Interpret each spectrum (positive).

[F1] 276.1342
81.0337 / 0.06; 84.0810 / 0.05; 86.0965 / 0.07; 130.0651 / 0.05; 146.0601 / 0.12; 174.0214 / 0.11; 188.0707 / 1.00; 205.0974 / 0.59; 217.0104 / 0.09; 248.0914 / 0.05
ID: Likely Alanyl-tryptophan, CC(N)C(=O)NC(Cc1c[nH]c2ccccc12)C(=O)O or a close isomer (C14H17N3O3, [M+H]+). Likely class: Carboxylic acids and derivatives. RT = 98 s.
Peak assignments: 81.0337 = C5H5O+; 84.0810 = C5H10N+; 86.0965 = C5H12N+; 130.0651 = C9H8N+; 146.0601 = C9H8NO+; 188.0707 = C11H10NO2+; 205.0974 = C11H13N2O2+
Candidates for C14H17N3O3 [M+H]+, with the chance of each: Alanyl-tryptophan, CC(N)C(=O)NC(Cc1c[nH]c2ccccc12)C(=O)O 0.72; something else 0.28

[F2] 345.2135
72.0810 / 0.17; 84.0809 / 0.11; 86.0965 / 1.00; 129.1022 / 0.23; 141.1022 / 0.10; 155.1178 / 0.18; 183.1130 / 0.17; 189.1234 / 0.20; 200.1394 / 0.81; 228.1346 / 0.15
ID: [M+H]+ of C15H28N4O5; a weak lead is Asn-Ile-Val, CCC(C)C(NC(=O)C(N)CC(N)=O)C(=O)NC(C(=O)O)C(C)C or something close to it. RT = 97 s.
Peak assignments: 72.0810 = C4H10N+; 84.0809 = C5H10N+; 86.0965 = C5H12N+; 129.1022 = C6H13N2O+; 141.1022 = C7H13N2O+; 155.1178 = C8H15N2O+; 183.1130 = C9H15N2O2+; 189.1234 = C8H17N2O3+; 200.1394 = C9H18N3O2+; 228.1346 = C10H18N3O3+
Candidates for C15H28N4O5 [M+H]+, with the chance of each: Asn-Ile-Val, CCC(C)C(NC(=O)C(N)CC(N)=O)C(=O)NC(C(=O)O)C(C)C 0.29; Asn-Leu-Val, CC(C)CC(NC(=O)C(N)CC(N)=O)C(=O)NC(C(=O)O)C(C)C 0.07; something else 0.64

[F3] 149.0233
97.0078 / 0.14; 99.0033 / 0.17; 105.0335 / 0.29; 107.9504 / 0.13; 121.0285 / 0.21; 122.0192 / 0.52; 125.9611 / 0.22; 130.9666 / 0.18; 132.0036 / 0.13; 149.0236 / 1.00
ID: Best ion formula, uncertain: C8H5O3+. The call may need more than this one scan. RT = 97 s

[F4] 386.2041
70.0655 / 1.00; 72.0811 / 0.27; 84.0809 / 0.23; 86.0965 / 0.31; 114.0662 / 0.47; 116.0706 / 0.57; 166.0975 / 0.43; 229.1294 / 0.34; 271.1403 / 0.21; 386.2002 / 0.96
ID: By mass alone: 166.0975 C8H12N3O+, 116.0706 C5H10NO2+, 114.0662 C4H8N3O+, 86.0965 C5H12N+, 84.0809 C5H10N+, 72.0811 C4H10N+, 70.0655 C4H8N+. Candidate ion formulas, none certain: C16H28N5O6+ (97% of fragment height). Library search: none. RT = 103 s

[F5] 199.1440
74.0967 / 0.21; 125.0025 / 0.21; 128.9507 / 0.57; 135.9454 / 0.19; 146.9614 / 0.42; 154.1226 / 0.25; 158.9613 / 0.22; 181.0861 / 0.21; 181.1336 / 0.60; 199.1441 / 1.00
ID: Reads as inorganic or metal-containing ion. This scan alone may not settle the call. RT = 101 s

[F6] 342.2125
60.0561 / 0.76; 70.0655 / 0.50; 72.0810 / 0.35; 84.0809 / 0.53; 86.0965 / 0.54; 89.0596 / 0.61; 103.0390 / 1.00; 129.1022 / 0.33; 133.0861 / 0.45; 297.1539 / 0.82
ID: Best ion formula, uncertain: C14H32NO8+. This scan alone may not settle the call. RT = 95 s.
Peak assignments: 89.0596 = C4H9O2+; 103.0390 = C4H7O3+; 133.0861 = C6H13O3+; 297.1539 = C12H25O8+

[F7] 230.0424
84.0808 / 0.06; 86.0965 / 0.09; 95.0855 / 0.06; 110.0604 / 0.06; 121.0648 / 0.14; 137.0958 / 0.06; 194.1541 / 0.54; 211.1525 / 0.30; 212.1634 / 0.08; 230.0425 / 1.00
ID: By mass alone: 121.0648 C8H9O+, 110.0604 C6H8NO+. No formula scored well. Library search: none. RT = 92 s

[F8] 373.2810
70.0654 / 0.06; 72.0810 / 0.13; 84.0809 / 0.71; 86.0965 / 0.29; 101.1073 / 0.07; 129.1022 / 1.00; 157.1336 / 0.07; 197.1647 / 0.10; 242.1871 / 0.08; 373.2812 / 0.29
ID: [M+H]+ of C18H36N4O4; a weak lead is Lys-Ile-Leu, CCC(C)C(NC(=O)C(N)CCCCN)C(=O)NC(CC(C)C)C(=O)O or something close to it. Likely class: Polypeptides. RT = 95 s.
Peak assignments: 70.0654 = C4H8N+; 72.0810 = C4H10N+; 84.0809 = C5H10N+; 86.0965 = C5H12N+; 101.1073 = C5H13N2+; 129.1022 = C6H13N2O+; 157.1336 = C8H17N2O+; 197.1647 = C11H21N2O+; 242.1871 = C12H24N3O2+; 373.2812 = C18H37N4O4+ precursor

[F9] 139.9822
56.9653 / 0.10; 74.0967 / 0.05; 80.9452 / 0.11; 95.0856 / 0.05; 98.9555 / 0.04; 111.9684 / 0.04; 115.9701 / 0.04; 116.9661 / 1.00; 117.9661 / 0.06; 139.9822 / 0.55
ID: Reads as inorganic or metal-containing ion. This scan alone may not settle the call. RT = 99 s

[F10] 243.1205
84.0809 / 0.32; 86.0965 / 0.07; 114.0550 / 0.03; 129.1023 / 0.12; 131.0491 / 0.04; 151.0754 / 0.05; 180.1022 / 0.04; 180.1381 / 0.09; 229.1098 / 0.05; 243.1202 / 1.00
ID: By mass alone: 86.0965 C5H12N+, 84.0809 C5H10N+. No formula scored well. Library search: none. RT = 97 s

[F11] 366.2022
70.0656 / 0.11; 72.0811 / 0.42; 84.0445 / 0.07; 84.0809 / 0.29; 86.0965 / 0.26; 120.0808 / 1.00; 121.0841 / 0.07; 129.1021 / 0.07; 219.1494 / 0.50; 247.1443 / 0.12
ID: [M+H]+ of C18H27N3O5; a weak lead is Val-Phe-Thr, CC(C)C(N)C(=O)NC(Cc1ccccc1)C(=O)NC(C(=O)O)C(C)O or something close to it. Likely class: Polypeptides. RT = 103 s.
Peak assignments: 70.0656 = C4H8N+; 72.0811 = C4H10N+; 84.0445 = C4H6NO+; 84.0809 = C5H10N+; 86.0965 = C5H12N+; 120.0808 = C8H10N+; 129.1021 = C6H13N2O+; 219.1494 = C13H19N2O+; 247.1443 = C14H19N2O2+
Candidates for C18H27N3O5 [M+H]+, with the chance of each: Val-Phe-Thr, CC(C)C(N)C(=O)NC(Cc1ccccc1)C(=O)NC(C(=O)O)C(C)O 0.68; something else 0.32

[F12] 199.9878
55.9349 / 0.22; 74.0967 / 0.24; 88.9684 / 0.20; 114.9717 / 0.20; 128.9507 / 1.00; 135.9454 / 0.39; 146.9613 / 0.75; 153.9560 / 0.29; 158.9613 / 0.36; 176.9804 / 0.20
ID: Reads as inorganic or metal-containing ion. RT = 98 s

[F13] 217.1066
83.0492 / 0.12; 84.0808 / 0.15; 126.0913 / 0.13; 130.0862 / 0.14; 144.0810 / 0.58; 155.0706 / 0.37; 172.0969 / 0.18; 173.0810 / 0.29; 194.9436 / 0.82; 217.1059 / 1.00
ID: By mass alone: 172.0969 C8H14NO3+, 155.0706 C8H11O3+, 126.0913 C7H12NO+, 84.0808 C5H10N+, 83.0492 C5H7O+. No formula scored well. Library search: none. RT = 98 s

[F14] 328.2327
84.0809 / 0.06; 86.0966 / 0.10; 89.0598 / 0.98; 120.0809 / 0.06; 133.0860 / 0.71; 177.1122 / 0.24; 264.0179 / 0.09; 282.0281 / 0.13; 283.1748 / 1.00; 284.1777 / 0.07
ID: Tentatively CCOCCOCCOCCOCCOCCOCCO (C14H30O7, [M+NH4]+). RT = 92 s.
Peak assignments: 89.0598 = C4H9O2+; 133.0860 = C6H13O3+; 177.1122 = C8H17O4+; 283.1748 = C12H27O7+
Candidates for C14H30O7 [M+NH4]+, with the chance of each: CCOCCOCCOCCOCCOCCOCCO 0.61; something else 0.39

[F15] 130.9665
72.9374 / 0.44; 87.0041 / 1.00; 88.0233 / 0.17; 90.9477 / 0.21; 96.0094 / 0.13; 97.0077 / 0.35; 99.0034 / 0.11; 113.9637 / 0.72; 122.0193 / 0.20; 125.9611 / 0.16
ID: Reads as iron adduct ion (FeC2H5NO2+). RT = 104 s

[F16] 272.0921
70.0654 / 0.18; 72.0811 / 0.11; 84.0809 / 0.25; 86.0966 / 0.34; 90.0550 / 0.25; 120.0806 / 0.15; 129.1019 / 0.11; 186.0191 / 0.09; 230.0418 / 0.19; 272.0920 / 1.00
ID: Candidate ion formulas, none certain: C15H14NO4+ (71% of fragment height). If right, neutral C15H13NO4, [M+H]+. Under C15H14NO4+: assigned ions: 120.0806 C8H10N+, 90.0550 C3H8NO2+, 70.0654 C4H8N+. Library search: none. RT = 92 s

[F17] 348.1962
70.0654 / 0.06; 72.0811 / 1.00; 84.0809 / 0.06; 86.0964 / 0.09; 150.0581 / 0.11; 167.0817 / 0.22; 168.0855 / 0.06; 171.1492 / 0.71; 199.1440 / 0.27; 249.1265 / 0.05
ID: [M+H]+ of C15H29N3O4S; a weak lead is Val-Val-Met, CSCCC(NC(=O)C(NC(=O)C(N)C(C)C)C(C)C)C(=O)O or something close to it. RT = 94 s.
Peak assignments: 70.0654 = C4H8N+; 72.0811 = C4H10N+; 84.0809 = C5H10N+; 86.0964 = C5H12N+; 150.0581 = C5H12NO2S+; 167.0817 = C8H11N2O2+; 171.1492 = C9H19N2O+; 199.1440 = C10H19N2O2+; 249.1265 = C10H21N2O3S+
Candidates for C15H29N3O4S [M+H]+, with the chance of each: Val-Val-Met, CSCCC(NC(=O)C(NC(=O)C(N)C(C)C)C(C)C)C(=O)O 0.53; something else 0.47

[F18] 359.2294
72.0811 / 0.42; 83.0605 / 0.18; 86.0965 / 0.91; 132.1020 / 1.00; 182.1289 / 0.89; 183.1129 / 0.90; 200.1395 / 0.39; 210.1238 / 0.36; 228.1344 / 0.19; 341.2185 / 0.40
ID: [M+H]+ of C16H30N4O5; a weak lead is Gln-Val-Leu, CC(C)CC(NC(=O)C(NC(=O)C(N)CCC(N)=O)C(C)C)C(=O)O or something close to it. RT = 112 s.
Peak assignments: 72.0811 = C4H10N+; 83.0605 = C4H7N2+; 86.0965 = C5H12N+; 132.1020 = C6H14NO2+; 182.1289 = C9H16N3O+; 183.1129 = C9H15N2O2+; 200.1395 = C9H18N3O2+; 210.1238 = C10H16N3O2+; 228.1344 = C10H18N3O3+; 341.2185 = C16H29N4O4+
Candidates for C16H30N4O5 [M+H]+, with the chance of each: Gln-Val-Leu, CC(C)CC(NC(=O)C(NC(=O)C(N)CCC(N)=O)C(C)C)C(=O)O 0.33; Gln-Val-Ile, CCC(C)C(NC(=O)C(NC(=O)C(N)CCC(N)=O)C(C)C)C(=O)O 0.12; something else 0.55

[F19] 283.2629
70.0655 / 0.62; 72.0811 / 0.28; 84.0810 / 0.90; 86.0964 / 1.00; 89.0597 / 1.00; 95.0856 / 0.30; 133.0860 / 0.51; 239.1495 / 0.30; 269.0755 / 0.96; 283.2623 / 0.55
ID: By mass alone: 95.0856 C7H11+, 89.0597 C4H9O2+, 72.0811 C4H10N+, 70.0655 C4H8N+. No formula scored well. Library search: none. RT = 107 s

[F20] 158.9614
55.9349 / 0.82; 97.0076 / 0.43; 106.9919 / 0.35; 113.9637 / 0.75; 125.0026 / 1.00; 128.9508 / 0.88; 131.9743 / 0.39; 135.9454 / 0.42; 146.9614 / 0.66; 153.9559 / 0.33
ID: Reads as inorganic or metal-containing ion. RT = 99 s

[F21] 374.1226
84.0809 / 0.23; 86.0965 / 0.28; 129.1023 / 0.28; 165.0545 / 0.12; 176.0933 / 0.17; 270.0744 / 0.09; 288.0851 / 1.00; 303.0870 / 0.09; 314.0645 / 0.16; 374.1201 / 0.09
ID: By mass alone: 129.1023 C6H13N2O+, 86.0965 C5H12N+, 84.0809 C5H10N+. No formula scored well. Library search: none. RT = 110 s

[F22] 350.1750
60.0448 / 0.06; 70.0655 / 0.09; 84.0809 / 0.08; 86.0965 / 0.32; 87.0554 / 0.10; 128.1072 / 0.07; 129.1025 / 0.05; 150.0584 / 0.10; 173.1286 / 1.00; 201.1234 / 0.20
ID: Ion C14H28N3O5S+, likely [M+H]+ of C14H27N3O5S; structure open. Likely class: Carboxylic acids and derivatives. RT = 110 s.
Peak assignments: 60.0448 = C2H6NO+; 70.0655 = C4H8N+; 84.0809 = C5H10N+; 86.0965 = C5H12N+; 87.0554 = C3H7N2O+; 128.1072 = C7H14NO+; 129.1025 = C6H13N2O+; 150.0584 = C5H12NO2S+; 173.1286 = C8H17N2O2+; 201.1234 = C9H17N2O3+
Candidates for C14H27N3O5S [M+H]+, with the chance of each: Ser-Ile-Met, CCC(C)C(NC(=O)C(N)CO)C(=O)NC(CCSC)C(=O)O 0.30; Ser-Leu-Met, CSCCC(NC(=O)C(CC(C)C)NC(=O)C(N)CO)C(=O)O 0.16; something else 0.54

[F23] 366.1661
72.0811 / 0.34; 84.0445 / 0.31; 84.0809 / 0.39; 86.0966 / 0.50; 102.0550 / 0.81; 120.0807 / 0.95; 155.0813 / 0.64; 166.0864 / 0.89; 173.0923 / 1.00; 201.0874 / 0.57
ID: [M+H]+ of C17H23N3O6; a weak lead is Glu-Ala-Phe, CC(NC(=O)C(N)CCC(=O)O)C(=O)NC(Cc1ccccc1)C(=O)O or something close to it. RT = 95 s.
Peak assignments: 72.0811 = C4H10N+; 84.0445 = C4H6NO+; 84.0809 = C5H10N+; 86.0966 = C5H12N+; 102.0550 = C4H8NO2+; 120.0807 = C8H10N+; 155.0813 = C7H11N2O2+; 166.0864 = C9H12NO2+; 173.0923 = C7H13N2O3+; 201.0874 = C8H13N2O4+
Candidates for C17H23N3O6 [M+H]+, with the chance of each: Glu-Ala-Phe, CC(NC(=O)C(N)CCC(=O)O)C(=O)NC(Cc1ccccc1)C(=O)O 0.42; something else 0.58

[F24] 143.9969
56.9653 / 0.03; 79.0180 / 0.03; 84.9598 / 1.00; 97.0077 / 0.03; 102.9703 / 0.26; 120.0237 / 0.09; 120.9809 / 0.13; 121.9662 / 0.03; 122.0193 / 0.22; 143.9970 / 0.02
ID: Reads as inorganic or metal-containing ion. RT = 93 s

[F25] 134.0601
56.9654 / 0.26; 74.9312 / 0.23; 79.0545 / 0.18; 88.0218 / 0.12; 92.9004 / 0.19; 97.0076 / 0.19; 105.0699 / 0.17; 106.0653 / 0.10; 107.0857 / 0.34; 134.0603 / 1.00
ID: Best ion formula, uncertain: C8H8NO+. RT = 95 s

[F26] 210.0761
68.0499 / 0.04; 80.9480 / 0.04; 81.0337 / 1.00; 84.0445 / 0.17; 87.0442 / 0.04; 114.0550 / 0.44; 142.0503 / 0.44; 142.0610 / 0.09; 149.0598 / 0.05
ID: Tentatively 1-(furan-2-ylmethyl)-5-oxopyrrolidine-2-carboxylic acid, O=C(O)C1CCC(=O)N1Cc1ccco1 (C10H11NO4, [M+H]+). Likely class: Carboxylic acids and derivatives. RT = 105 s.
Peak assignments: 68.0499 = C4H6N+; 81.0337 = C5H5O+; 84.0445 = C4H6NO+; 114.0550 = C5H8NO2+; 142.0503 = C6H8NO3+; 149.0598 = C9H9O2+
Candidates for C10H11NO4 [M+H]+, with the chance of each: 1-(furan-2-ylmethyl)-5-oxopyrrolidine-2-carboxylic acid, O=C(O)C1CCC(=O)N1Cc1ccco1 0.63; 1-(2-furylmethyl)-5-oxopyrrolidine-3-carboxylic acid, O=C(O)C1CC(=O)N(Cc2ccco2)C1 0.06; 5-oxo-1-(2H-pyran-2-yl)pyrrolidine-2-carboxylic acid, O=C(O)C1CCC(=O)N1C1C=CC=CO1 0.03; something else 0.28

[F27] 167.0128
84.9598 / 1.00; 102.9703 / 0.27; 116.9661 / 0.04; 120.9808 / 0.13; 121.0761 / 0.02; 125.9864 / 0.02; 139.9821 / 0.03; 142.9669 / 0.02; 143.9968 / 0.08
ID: Reads as inorganic or metal-containing ion. RT = 101 s

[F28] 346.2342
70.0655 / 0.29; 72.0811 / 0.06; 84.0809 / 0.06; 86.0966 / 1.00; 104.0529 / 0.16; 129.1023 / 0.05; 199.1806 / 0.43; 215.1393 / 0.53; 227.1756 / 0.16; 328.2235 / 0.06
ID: [M+H]+ of C16H31N3O5; a weak lead is Leu-Leu-Thr, CC(C)CC(N)C(=O)NC(CC(C)C)C(=O)NC(C(=O)O)C(C)O or something close to it. Likely class: Polypeptides. RT = 111 s.
Peak assignments: 70.0655 = C4H8N+; 72.0811 = C4H10N+; 84.0809 = C5H10N+; 86.0966 = C5H12N+; 129.1023 = C6H13N2O+; 199.1806 = C11H23N2O+; 215.1393 = C10H19N2O3+; 227.1756 = C12H23N2O2+; 328.2235 = C16H30N3O4+

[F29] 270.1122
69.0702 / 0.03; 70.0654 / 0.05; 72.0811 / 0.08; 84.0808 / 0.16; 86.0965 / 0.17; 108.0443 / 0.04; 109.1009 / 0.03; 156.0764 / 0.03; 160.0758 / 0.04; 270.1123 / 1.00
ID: Best ion formula, uncertain: C16H16NO3+. RT = 104 s.
Peak assignments: 69.0702 = C5H9+; 70.0654 = C4H8N+; 72.0811 = C4H10N+; 84.0808 = C5H10N+; 108.0443 = C6H6NO+; 160.0758 = C10H10NO+; 270.1123 = C16H16NO3+ precursor

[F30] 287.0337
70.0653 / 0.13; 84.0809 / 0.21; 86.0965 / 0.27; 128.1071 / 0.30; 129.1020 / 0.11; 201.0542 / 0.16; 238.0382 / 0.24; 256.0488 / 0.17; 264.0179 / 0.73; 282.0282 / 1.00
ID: By mass alone: 86.0965 C5H12N+, 84.0809 C5H10N+, 70.0653 C4H8N+. No formula scored well. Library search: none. RT = 92 s

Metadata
Organism: Homo sapiens
MS platform: Q Exactive
Sample metadata: material: stool; method: C18 RP UHPLC positive, Q Exactive; treatment: stored in buffer
Data set: Neurogerm Core buffer-stored samples.
Keywords: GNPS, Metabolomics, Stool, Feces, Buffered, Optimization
